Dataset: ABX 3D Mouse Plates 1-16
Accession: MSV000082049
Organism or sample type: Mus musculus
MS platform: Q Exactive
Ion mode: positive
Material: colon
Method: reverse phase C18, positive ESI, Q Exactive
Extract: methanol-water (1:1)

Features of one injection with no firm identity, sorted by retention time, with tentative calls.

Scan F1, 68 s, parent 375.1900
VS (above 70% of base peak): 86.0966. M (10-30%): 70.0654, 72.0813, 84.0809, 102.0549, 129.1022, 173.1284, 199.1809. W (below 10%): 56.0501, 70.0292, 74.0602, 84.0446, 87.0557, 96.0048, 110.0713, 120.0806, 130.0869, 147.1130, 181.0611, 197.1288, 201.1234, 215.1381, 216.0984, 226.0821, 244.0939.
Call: Fragments with one fitting formula: 147.1130 C6H15N2O2+, 130.0869 C6H12NO2+, 129.1022 C6H13N2O+, 110.0713 C5H8N3+, 102.0549 C4H8NO2+, 87.0557 C3H7N2O+, 86.0966 C5H12N+, 84.0809 C5H10N+, 84.0446 C4H6NO+, 72.0813 C4H10N+, 70.0654 C4H8N+, 70.0292 C3H4NO+.

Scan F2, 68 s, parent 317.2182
VS (above 70% of base peak): 84.0811 [C5H10N+], 86.0966 [C5H12N+], 143.1180 [C7H15N2O+], 147.1129 [C6H15N2O2+]. S (30-70%): 70.0656 [C4H8N+], 129.1023 [C6H13N2O+], 130.0864 [C6H12NO2+], 317.2186 [C14H29N4O4+ (precursor)]. M (10-30%): 72.0811 [C4H10N+], 204.1345 [C8H18N3O3+]. W (below 10%): 74.9799, 110.0710 [C5H8N3+], 158.0944.
Call: Tentatively isoleucylglycyllysine, CCC(C)C(N)C(=O)NCC(=O)NC(CCCCN)C(=O)O or a related isomer (C14H28N4O4, [M+H]+). Class: Polypeptides.
Structure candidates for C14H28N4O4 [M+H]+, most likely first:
  leucylglycyllysine, CC(C)CC(N)C(=O)NCC(=O)NC(CCCCN)C(=O)O (9%)
  isoleucylglycyllysine, CCC(C)C(N)C(=O)NCC(=O)NC(CCCCN)C(=O)O (7%)
  glycylisoleucyllysine, CCC(C)C(NC(=O)CN)C(=O)NC(CCCCN)C(=O)O (4%)
  none of these (80%)

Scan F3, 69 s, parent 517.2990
VS (above 70% of base peak): 86.0966 [C5H12N+]. S (30-70%): 72.0810 [C4H10N+], 147.0767 [C5H11N2O3+], 254.1500 [C12H20N3O3+]. M (10-30%): 84.0446 [C4H6NO+], 129.1024 [C6H13N2O+], 130.0504 [C5H8NO3+], 246.1454 [C10H20N3O4+]. W (below 10%): 65.9148, 70.0657 [C4H8N+], 84.0811 [C5H10N+], 101.8882, 270.1414 [C7H20N5O6+], 272.1613 [C12H22N3O4+], 294.2365.
Call: Tentative composition C22H41N6O8+. Class: Carboxylic acids and derivatives.

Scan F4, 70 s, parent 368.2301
VS (above 70% of base peak): 110.0714 [C5H8N3+]. S (30-70%): 166.0615 [C7H8N3O2+], 237.1345 [C11H17N4O2+], 269.1609 [C12H21N4O3+ loss of C5H9NO]. M (10-30%): 72.0809 [C4H10N+], 86.0965 [C5H12N+], 130.0866 [C6H12NO2+], 138.0662 [C6H8N3O+], 156.0771 [C6H10N3O2+], 164.1190 [C9H14N3+], 209.1395 [C10H17N4O+], 220.1088 [C11H14N3O2+], 251.1505 [C12H19N4O2+], 368.2315 [C17H30N5O4+ (precursor)]. W (below 10%): 56.0499 [C3H6N+], 70.0655 [C4H8N+], 84.0810 [C5H10N+], 104.0527, 129.1019 [C6H13N2O+], 355.8854.
Call: Tentatively CC(C)CC(NC(=O)C(Cc1cnc[nH]1)NC(=O)C(N)C(C)C)C(=O)O or a related isomer (C17H29N5O4, [M+H]+). Class: Polypeptides.
Structure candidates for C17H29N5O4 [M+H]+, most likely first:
  CCC(C)C(NC(=O)C(Cc1cnc[nH]1)NC(=O)C(N)C(C)C)C(=O)O (12%)
  CC(C)CC(NC(=O)C(Cc1cnc[nH]1)NC(=O)C(N)C(C)C)C(=O)O (12%)
  none of these (76%)

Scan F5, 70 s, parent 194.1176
VS (above 70% of base peak): 194.1177 [C11H16NO2+ (precursor)]. S (30-70%): 135.0441 [C8H7O2+ loss of C3H9N]. M (10-30%): 58.0656 [C3H8N+], 188.9247. W (below 10%): 107.0492 [C7H7O+ loss of C4H9NO], 136.0478, 170.9139.
Call: Tentatively (4-carboxyphenyl)methyl-trimethylazanium, C[N+](C)(C)Cc1ccc(C(=O)O)cc1 or a related isomer (C11H16NO2, [M]+).
Structure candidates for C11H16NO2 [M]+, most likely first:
  (4-carboxyphenyl)methyl-trimethylazanium, C[N+](C)(C)Cc1ccc(C(=O)O)cc1 (43%)
  (3-carboxyphenyl)methyl-trimethylazanium, C[N+](C)(C)Cc1cccc(C(=O)O)c1 (3%)
  none of these (54%)

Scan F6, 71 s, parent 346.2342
VS (above 70% of base peak): 86.0966 [C5H12N+]. M (10-30%): 72.0811 [C4H10N+], 199.1805 [C11H23N2O+]. W (below 10%): 70.0655 [C4H8N+], 84.0449, 84.0810 [C5H10N+], 110.0714, 116.0708, 120.0807 [C8H10N+], 129.1022, 143.1181 [C7H15N2O+], 157.1341, 162.0776, 170.1202, 175.1191, 215.1394 [C10H19N2O3+], 227.1762 [C12H23N2O2+], 247.1134.
Call: Tentatively Leu-Leu-Thr, CC(C)CC(N)C(=O)NC(CC(C)C)C(=O)NC(C(=O)O)C(C)O or a related isomer (C16H31N3O5, [M+H]+). Class: Polypeptides.

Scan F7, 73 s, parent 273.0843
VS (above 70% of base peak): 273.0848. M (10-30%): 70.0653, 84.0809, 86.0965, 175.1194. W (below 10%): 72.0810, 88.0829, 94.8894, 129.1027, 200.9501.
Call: Tentative composition C12H14N2NaO4+. Another ion of the same compound would help confirm this.

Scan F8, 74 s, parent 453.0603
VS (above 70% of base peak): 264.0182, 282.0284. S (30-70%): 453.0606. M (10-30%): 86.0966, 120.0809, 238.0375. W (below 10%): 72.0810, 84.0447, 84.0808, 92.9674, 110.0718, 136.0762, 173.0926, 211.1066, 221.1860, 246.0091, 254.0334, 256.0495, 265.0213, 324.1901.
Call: Candidate ion formulas, none certain: C18H17N2O10S+ 0.61. The first would be C18H16N2O10S as [M+H]+. Assuming C18H17N2O10S+: fragment formulas: 282.0284 C8H12NO8S+, 264.0182 C8H10NO7S+, 120.0809 C8H10N+, 72.0810 C4H10N+.

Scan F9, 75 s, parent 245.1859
VS (above 70% of base peak): 86.0966 [C5H12N+]. S (30-70%): 85.0286 [C4H5O2+]. M (10-30%): 238.0389. W (below 10%): 60.0813 [C3H10N+], 69.0703 [C5H9+], 70.0654 [C4H8N+], 87.0998, 187.0965, 210.0449, 220.0286, 236.0234, 245.1865 [C12H25N2O3+ (precursor)].
Call: Tentatively Leucylleucine, CC(C)CC(N)C(=O)NC(CC(C)C)C(=O)O or a related isomer (C12H24N2O3, [M+H]+). Class: Carboxylic acids and derivatives.
Structure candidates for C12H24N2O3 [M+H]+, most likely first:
  Leucylleucine, CC(C)CC(N)C(=O)NC(CC(C)C)C(=O)O (54%)
  H-Leu-Ile-OH, CCC(C)C(NC(=O)C(N)CC(C)C)C(=O)O (5%)
  H-Ile-Leu-OH, CCC(C)C(N)C(=O)NC(CC(C)C)C(=O)O (4%)
  Isoleucylisoleucine, CCC(C)C(N)C(=O)NC(C(=O)O)C(C)CC (3%)
  none of these (34%)

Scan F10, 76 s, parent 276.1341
VS (above 70% of base peak): 188.0707 [C11H10NO2+ loss of C3H8N2O]. S (30-70%): 205.0972 [C11H13N2O2+ loss of C3H5NO]. M (10-30%): 84.0809 [C5H10N+], 146.0598 [C9H8NO+]. W (below 10%): 55.9082, 65.0544, 70.0656 [C4H8N+], 83.0606 [C4H7N2+], 84.0445, 86.0966 [C5H12N+], 99.0556 [C4H7N2O+], 101.9546, 120.0812 [C8H10N+], 129.1016 [C6H13N2O+], 130.0655, 162.0755, 183.1137, 231.1146, 253.8165, 276.1339 [C14H18N3O3+ (precursor)].
Call: Likely Alanyl-tryptophan, CC(N)C(=O)NC(Cc1c[nH]c2ccccc12)C(=O)O or a close isomer (C14H17N3O3, [M+H]+). Class: Carboxylic acids and derivatives.
Structure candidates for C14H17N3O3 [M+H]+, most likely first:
  Alanyl-tryptophan, CC(N)C(=O)NC(Cc1c[nH]c2ccccc12)C(=O)O (71%)
  none of these (29%)

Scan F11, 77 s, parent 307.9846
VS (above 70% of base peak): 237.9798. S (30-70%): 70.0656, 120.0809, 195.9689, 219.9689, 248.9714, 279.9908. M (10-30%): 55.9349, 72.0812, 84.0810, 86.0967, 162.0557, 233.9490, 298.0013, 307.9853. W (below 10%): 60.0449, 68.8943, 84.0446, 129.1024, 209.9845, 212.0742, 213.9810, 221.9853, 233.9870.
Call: Reads as inorganic or metal-containing ion.

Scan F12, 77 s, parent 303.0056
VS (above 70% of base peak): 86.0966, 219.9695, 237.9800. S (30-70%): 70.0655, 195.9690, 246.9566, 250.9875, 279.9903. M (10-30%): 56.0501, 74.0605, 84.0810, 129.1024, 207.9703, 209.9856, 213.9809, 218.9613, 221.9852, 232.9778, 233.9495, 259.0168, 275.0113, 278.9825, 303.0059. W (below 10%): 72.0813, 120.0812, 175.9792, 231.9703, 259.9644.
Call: Reads as inorganic or metal-containing ion.

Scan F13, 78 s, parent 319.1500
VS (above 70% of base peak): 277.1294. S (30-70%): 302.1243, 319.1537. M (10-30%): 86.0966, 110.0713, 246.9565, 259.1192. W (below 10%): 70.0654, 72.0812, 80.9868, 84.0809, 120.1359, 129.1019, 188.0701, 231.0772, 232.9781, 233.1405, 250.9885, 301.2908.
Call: Candidate ion formulas, none certain: C13H23N2O7+ 0.81; C14H19N6O3+ 0.19. Assuming C13H23N2O7+: assigned ions: 302.1243 C13H20NO7+, 277.1294 C12H21O7+, 231.0772 C12H11N2O3+, 188.0701 C11H10NO2+, 129.1019 C6H13N2O+, 86.0966 C5H12N+, 84.0809 C5H10N+, 72.0812 C4H10N+, 70.0654 C4H8N+. Precursor loses NH3 to 302.1243.

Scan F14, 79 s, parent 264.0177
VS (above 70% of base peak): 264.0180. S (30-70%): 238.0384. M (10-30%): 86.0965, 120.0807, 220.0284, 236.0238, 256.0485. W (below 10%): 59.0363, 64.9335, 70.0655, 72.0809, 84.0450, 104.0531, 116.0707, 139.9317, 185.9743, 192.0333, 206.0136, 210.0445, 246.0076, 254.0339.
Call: Precursor loses CO to 236.0238, CO2 to 220.0284. Fragments with one fitting formula: 84.0450 C4H6NO+, 70.0655 C4H8N+.

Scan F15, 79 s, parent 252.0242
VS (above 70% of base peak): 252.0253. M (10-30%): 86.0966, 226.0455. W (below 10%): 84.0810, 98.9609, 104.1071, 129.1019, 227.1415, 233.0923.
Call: Not annotated.

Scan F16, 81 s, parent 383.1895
VS (above 70% of base peak): 383.1893 [C15H28N4NaO6+ (precursor)]. S (30-70%): 70.0654 [C4H8N+]. M (10-30%): 72.0811 [C4H10N+], 86.0966 [C5H12N+]. W (below 10%): 60.0823, 84.0445 [C4H6NO+], 84.0811 [C5H10N+], 86.9517, 104.0530, 120.0805 [C8H10N+], 173.1288 [C8H17N2O2+], 270.9360, 277.7526.
Call: Ion C15H28N4NaO6+, likely [M+Na]+ of C15H28N4O6; structure open. Another ion of the same compound would help confirm this.

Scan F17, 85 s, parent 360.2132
VS (above 70% of base peak): 86.0965 [C5H12N+]. S (30-70%): 72.0812 [C4H10N+], 118.0864 [C5H12NO2+], 215.1390 [C10H19N2O3+]. M (10-30%): 84.0446 [C4H6NO+], 197.1286 [C10H17N2O2+], 199.1809 [C11H23N2O+]. W (below 10%): 69.0701 [C5H9+], 70.0656 [C4H8N+], 84.0094, 84.0810 [C5H10N+], 102.0551 [C4H8NO2+], 120.0811 [C8H10N+], 129.0662 [C5H9N2O2+], 129.1023 [C6H13N2O+], 130.0867 [C6H12NO2+], 147.1127 [C6H15N2O2+], 170.1180 [C9H16NO2+], 175.1186, 217.8115, 249.1491 [C15H21O3+], 269.8418, 296.0863, 356.9791.
Call: Tentatively Glu-Ile-Val, CCC(C)C(NC(=O)C(N)CCC(=O)O)C(=O)NC(C(=O)O)C(C)C or a related isomer (C16H29N3O6, [M+H]+). Class: Polypeptides.
Structure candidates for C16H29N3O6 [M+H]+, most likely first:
  Glu-Ile-Val, CCC(C)C(NC(=O)C(N)CCC(=O)O)C(=O)NC(C(=O)O)C(C)C (34%)
  Glu-Leu-Val, CC(C)CC(NC(=O)C(N)CCC(=O)O)C(=O)NC(C(=O)O)C(C)C (9%)
  none of these (57%)

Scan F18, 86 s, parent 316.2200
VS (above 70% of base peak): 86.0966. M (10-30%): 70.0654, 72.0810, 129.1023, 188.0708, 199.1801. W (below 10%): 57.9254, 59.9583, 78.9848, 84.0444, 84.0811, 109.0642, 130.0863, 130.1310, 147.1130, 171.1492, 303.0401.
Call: Fragments with one fitting formula: 147.1130 C6H15N2O2+, 86.0966 C5H12N+, 84.0811 C5H10N+, 84.0444 C4H6NO+, 72.0810 C4H10N+, 70.0654 C4H8N+.

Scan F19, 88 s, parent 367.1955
VS (above 70% of base peak): 367.1962 [C15H28N4NaO5+ (precursor)]. S (30-70%): 120.0812 [C8H10N+]. M (10-30%): 70.0656 [C4H8N+], 72.0811 [C4H10N+], 86.0968 [C5H12N+], 102.0550 [C4H8NO2+], 129.1023 [C6H13N2O+]. W (below 10%): 84.0810 [C5H10N+], 136.0764 [C8H10NO+], 147.1127 [C6H15N2O2+], 166.8745, 167.8380, 173.0916 [C7H13N2O3+], 203.8954, 219.1497 [C13H19N2O+], 290.0855, 292.7957, 316.3075.
Call: Ion C15H28N4NaO5+, likely [M+Na]+ of C15H28N4O5; structure open. This scan alone may not settle the call.
